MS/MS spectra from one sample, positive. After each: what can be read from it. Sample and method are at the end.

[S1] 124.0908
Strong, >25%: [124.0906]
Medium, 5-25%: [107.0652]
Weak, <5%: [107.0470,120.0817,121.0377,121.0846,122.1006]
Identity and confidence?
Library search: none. No formula scored well. Neutral losses: NH3 to 107.0652. Retention 734 s.

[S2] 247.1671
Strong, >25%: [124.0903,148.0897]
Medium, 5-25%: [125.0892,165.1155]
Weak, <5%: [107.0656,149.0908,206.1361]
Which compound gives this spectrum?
Tentative composition C12H19N6+. The call may need more than this one scan. Some main peaks are unassigned, so the spectrum may be mixed. Retention 732 s.

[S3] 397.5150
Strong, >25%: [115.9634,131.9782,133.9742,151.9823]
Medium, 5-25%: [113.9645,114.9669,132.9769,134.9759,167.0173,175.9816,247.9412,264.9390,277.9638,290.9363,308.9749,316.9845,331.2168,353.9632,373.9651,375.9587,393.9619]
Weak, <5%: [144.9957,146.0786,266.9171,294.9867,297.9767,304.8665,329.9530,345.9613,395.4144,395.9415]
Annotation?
Reads as inorganic or metal-containing ion. Estimated probability 0.80. Retention 768 s.

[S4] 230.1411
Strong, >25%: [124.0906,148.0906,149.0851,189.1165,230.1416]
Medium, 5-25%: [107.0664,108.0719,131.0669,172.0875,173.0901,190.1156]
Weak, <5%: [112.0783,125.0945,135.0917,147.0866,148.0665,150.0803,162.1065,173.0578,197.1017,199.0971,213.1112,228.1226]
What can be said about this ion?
Tentative composition C12H16N5+. The call may need more than this one scan. Some main peaks are unassigned, so the spectrum may be mixed. Retention 735 s.

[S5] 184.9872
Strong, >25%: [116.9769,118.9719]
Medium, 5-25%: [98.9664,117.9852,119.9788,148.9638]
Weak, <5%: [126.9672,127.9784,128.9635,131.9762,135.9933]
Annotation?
Reads as inorganic or metal-containing ion. Estimated probability 0.80. Retention 741 s.

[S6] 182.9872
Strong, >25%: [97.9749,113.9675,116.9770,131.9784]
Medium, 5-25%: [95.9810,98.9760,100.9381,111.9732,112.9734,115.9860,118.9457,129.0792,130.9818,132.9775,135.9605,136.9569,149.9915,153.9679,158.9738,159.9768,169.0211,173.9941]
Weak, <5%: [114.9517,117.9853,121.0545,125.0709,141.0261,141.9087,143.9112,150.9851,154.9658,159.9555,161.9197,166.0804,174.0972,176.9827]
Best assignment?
Reads as inorganic or metal-containing ion. Estimated probability 0.80. Retention 768 s.

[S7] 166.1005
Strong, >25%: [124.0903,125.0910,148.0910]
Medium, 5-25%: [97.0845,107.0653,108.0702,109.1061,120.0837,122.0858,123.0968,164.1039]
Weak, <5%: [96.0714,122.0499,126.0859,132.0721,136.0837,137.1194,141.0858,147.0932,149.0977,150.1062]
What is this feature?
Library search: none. No formula scored well. Neutral losses: H2O to 148.0910, C2H2O to 124.0903, HNCO to 123.0968. Retention 733 s.

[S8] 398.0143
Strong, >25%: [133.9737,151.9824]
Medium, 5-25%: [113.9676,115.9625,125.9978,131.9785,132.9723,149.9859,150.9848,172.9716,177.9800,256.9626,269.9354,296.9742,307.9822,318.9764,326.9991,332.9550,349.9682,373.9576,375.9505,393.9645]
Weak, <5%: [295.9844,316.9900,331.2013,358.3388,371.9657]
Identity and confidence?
Reads as inorganic or metal-containing ion. Estimated probability 0.80. Retention 771 s.

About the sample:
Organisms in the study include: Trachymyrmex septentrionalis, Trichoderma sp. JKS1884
Acquired on: maXis
Study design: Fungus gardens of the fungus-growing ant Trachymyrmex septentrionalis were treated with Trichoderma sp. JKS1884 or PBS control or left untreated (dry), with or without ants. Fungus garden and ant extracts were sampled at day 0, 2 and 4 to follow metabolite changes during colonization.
Material: fungus garden
Time: day 2
Extract: dichloromethane:methanol 2:1
Treatment: PBS control
Study: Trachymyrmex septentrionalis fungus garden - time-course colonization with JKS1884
Keywords: Fungal garden, Ants, Trachymyrmex septentrionalis, Fungus-growing ants, Trichoderma sp.
